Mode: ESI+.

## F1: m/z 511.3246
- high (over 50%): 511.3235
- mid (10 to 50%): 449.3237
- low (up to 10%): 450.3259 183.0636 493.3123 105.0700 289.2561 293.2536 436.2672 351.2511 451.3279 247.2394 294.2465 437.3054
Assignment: Precursor loses H2O to 493.3123. By mass alone: 105.0700 C8H9+. Retention 287 s.

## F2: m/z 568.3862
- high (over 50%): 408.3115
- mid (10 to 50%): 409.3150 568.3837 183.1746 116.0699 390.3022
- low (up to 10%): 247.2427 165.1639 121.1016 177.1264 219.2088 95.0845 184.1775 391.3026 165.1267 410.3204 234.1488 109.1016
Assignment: Candidate ion formulas, none certain: C31H54NO8+ (score 0.58, explains 89%). Assuming C31H54NO8+: fragments: 408.3115 C24H42NO4+, 390.3022 C24H40NO3+, 247.2427 C18H31+, 234.1488 C14H20NO2+, 183.1746 C12H23O+, 177.1264 C12H17O+, 165.1639 C12H21+, 165.1267 C11H17O+, 121.1016 C9H13+, 116.0699 C5H10NO2+, 109.1016 C8H13+, 95.0845 C7H11+. Retention 263 s.

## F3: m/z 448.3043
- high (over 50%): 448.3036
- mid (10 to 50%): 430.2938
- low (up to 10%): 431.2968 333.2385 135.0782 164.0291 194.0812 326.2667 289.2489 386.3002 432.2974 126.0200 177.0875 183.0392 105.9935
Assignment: Likely formula C24H43NO5 ([M+Na]+, ion C24H43NNaO5+). Another ion of the same compound would help confirm this. Retention 259 s.
Fragment ions: m/z 135.0782 C7H12NaO+; m/z 194.0812 C10H12NO3+; m/z 289.2489 C18H34NaO+; m/z 333.2385 C19H34NaO3+; m/z 386.3002 C23H41NNaO2+ (CH2O3 lost); m/z 430.2938 C24H41NNaO4+ (H2O lost); m/z 448.3036 C24H43NNaO5+ precursor

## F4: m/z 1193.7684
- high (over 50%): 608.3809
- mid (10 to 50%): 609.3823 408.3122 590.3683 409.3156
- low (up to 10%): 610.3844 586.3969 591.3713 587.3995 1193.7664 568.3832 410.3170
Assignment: Best ion formula, uncertain: C62H110N2NaO18+. Much of the strong signal is not assigned to this ion. Retention 263 s.

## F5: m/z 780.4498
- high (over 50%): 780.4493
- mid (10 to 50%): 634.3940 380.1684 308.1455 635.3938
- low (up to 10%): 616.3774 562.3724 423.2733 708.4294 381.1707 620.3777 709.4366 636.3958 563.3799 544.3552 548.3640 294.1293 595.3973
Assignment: Best ion formula, uncertain: C39H67NNaO13+. This scan alone may not settle the call. Retention 383 s.
Fragment ions: m/z 308.1455 C14H23NNaO5+; m/z 780.4493 C39H67NNaO13+ precursor

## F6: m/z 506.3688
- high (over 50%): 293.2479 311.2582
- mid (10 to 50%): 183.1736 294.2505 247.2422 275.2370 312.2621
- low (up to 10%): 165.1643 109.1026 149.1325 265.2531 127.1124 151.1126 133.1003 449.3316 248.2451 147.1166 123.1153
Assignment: Best ion formula, uncertain: C26H52NO8+. Retention 288 s.
Fragment ions: m/z 127.1124 C8H15O+; m/z 133.1003 C10H13+; m/z 149.1325 C11H17+; m/z 151.1126 C10H15O+; m/z 165.1643 C12H21+; m/z 183.1736 C12H23O+; m/z 247.2422 C18H31+; m/z 265.2531 C18H33O+; m/z 275.2370 C19H31O+; m/z 311.2582 C19H35O3+

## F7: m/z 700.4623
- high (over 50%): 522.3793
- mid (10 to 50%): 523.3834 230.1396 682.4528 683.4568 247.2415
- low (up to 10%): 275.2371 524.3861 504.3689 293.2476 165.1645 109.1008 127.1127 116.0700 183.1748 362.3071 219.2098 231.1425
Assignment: Candidate ion formulas, none certain: C37H66NO11+ (score 0.62, explains 97%). The first would be C37H65NO11 as [M+H]+. Assuming C37H66NO11+: assigned ions: 682.4528 C37H64NO10+, 522.3793 C30H52NO6+, 504.3689 C30H50NO5+, 362.3071 C23H40NO2+, 293.2476 C19H33O2+, 275.2371 C19H31O+, 247.2415 C18H31+, 230.1396 C11H20NO4+, 219.2098 C16H27+, 183.1748 C12H23O+, 165.1645 C12H21+, 127.1127 C8H15O+, 116.0700 C5H10NO2+, 109.1008 C8H13+. Precursor loses H2O to 682.4528. Retention 395 s.

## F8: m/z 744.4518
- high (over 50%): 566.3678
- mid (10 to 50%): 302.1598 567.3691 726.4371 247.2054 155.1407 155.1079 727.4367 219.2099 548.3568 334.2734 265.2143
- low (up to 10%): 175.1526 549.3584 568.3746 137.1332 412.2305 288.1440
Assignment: Precursor loses H2O to 726.4371. By mass alone: 137.1332 C10H17+. Retention 351 s.

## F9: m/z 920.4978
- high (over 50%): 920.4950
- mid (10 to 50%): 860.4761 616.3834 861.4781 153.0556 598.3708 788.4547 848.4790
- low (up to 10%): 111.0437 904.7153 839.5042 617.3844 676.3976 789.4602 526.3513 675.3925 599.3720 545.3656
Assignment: Precursor loses C2H4O2 to 860.4761, C5H8O4 to 788.4547. Retention 528 s.

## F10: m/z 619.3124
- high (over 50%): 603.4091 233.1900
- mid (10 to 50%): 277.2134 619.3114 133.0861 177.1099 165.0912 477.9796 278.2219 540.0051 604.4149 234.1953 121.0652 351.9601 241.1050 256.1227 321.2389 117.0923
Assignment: By mass alone: 121.0652 C8H9O+. Retention 336 s.

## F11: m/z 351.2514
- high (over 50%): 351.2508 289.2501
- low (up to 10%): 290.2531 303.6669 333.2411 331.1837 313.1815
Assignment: Tentatively the lipid MG 16:1 (C19H36O4, [M+Na]+). Another ion of the same compound would help confirm this. Retention 287 s.
Fragment ions: m/z 289.2501 C18H34NaO+ (CH2O3 lost); m/z 333.2411 C19H34NaO3+ (H2O lost); m/z 351.2508 C19H36NaO4+ precursor

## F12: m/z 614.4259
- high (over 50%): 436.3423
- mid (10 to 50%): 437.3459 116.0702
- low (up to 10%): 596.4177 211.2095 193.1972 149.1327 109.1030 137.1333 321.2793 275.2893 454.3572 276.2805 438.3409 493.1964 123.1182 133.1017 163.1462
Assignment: Candidate ion formulas, none certain: C33H60NO9+ (score 0.73, explains 64%). The first would be C33H59NO9 as [M+H]+. Assuming C33H60NO9+: assigned ions: 596.4177 C33H58NO8+, 438.3409 C22H48NO7+, 436.3423 C26H46NO4+, 321.2793 C21H37O2+, 149.1327 C11H17+, 137.1333 C10H17+, 133.1017 C10H13+, 116.0702 C5H10NO2+. Retention 357 s.

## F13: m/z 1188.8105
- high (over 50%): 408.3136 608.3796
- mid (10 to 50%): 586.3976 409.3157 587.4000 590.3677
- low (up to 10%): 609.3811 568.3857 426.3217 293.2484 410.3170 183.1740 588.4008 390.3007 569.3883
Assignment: Best ion formula, uncertain: C62H114N3O18+. Another ion of the same compound would help confirm this. Much of the strong signal is not assigned to this ion. Retention 264 s.

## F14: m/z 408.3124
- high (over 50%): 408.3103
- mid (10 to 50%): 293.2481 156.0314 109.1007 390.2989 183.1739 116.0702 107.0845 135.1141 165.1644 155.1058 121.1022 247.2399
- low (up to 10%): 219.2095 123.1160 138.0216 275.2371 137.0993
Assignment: Best ion formula, uncertain: C24H42NO4+. Retention 259 s.
Fragment ions: m/z 107.0845 C8H11+; m/z 109.1007 C8H13+; m/z 116.0702 C5H10NO2+; m/z 121.1022 C9H13+; m/z 123.1160 C9H15+; m/z 155.1058 C9H15O2+; m/z 165.1644 C12H21+; m/z 183.1739 C12H23O+; m/z 219.2095 C16H27+; m/z 275.2371 C19H31O+; m/z 293.2481 C19H33O2+; m/z 390.2989 C24H40NO3+ (H2O lost); m/z 408.3103 C24H42NO4+ precursor

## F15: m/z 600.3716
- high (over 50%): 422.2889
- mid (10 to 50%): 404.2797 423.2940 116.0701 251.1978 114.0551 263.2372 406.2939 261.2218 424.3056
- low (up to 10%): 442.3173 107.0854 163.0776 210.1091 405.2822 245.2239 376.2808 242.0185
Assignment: By mass alone: 116.0701 C5H10NO2+, 114.0551 C5H8NO2+, 107.0854 C8H11+. Retention 213 s.

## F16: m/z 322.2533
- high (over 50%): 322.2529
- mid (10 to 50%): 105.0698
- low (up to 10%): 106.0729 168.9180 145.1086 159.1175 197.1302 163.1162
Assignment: Best ion formula, uncertain: C23H32N+. Retention 225 s.
Fragment ions: m/z 105.0698 C8H9+; m/z 159.1175 C12H15+; m/z 322.2529 C23H32N+ precursor

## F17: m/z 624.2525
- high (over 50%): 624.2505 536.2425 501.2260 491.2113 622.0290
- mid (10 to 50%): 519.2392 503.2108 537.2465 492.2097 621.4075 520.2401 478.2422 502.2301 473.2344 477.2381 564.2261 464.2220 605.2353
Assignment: Precursor loses C5H8O4 to 492.2097. Retention 511 s.

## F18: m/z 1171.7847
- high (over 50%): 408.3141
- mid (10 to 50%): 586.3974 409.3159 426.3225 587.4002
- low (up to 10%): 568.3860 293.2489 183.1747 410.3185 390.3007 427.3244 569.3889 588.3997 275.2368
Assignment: Best ion formula, uncertain: C62H111N2O18+. Retention 264 s.
Fragment ions: m/z 183.1747 C12H23O+; m/z 293.2489 C19H33O2+; m/z 390.3007 C24H40NO3+; m/z 408.3141 C27H40N2O+•; m/z 426.3225 C24H44NO5+

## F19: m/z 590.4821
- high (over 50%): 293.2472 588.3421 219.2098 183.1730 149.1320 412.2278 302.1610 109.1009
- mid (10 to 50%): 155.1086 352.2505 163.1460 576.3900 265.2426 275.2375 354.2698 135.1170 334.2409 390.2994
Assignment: By mass alone: 149.1320 C11H17+, 135.1170 C10H15+, 109.1009 C8H13+. Retention 415 s.

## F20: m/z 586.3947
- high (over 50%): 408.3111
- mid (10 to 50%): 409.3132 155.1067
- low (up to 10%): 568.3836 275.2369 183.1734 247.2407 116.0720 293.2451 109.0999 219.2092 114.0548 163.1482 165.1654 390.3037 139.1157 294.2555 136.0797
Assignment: Candidate ion formulas, none certain: C31H56NO9+ (score 0.88, explains 74%). The first would be C31H55NO9 as [M+H]+. Assuming C31H56NO9+: main product ions: 568.3836 C31H54NO8+, 408.3111 C24H42NO4+, 275.2369 C19H31O+, 247.2407 C18H31+, 219.2092 C16H27+, 183.1734 C12H23O+, 163.1482 C12H19+, 155.1067 C9H15O2+, 114.0548 C5H8NO2+. Retention 293 s.

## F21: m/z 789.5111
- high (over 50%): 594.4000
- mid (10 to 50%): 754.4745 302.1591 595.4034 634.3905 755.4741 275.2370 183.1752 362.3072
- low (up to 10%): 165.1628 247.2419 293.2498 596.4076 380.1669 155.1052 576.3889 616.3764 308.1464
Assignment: Best ion formula, uncertain: C40H73N2O13+. Another ion of the same compound would help confirm this. Retention 423 s.
Fragment ions: m/z 165.1628 C12H21+; m/z 183.1752 C12H23O+; m/z 247.2419 C18H31+; m/z 275.2370 C19H31O+; m/z 302.1591 C14H24NO6+; m/z 362.3072 C23H40NO2+; m/z 594.4000 C33H56NO8+; m/z 634.3905 C32H58O12+•; m/z 754.4745 C40H68NO12+ (H2O + NH3 lost)

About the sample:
Source: Cyanobacteria
Instrument: maXis
Title: Cyanobacteria Plate 32 33 34
Repository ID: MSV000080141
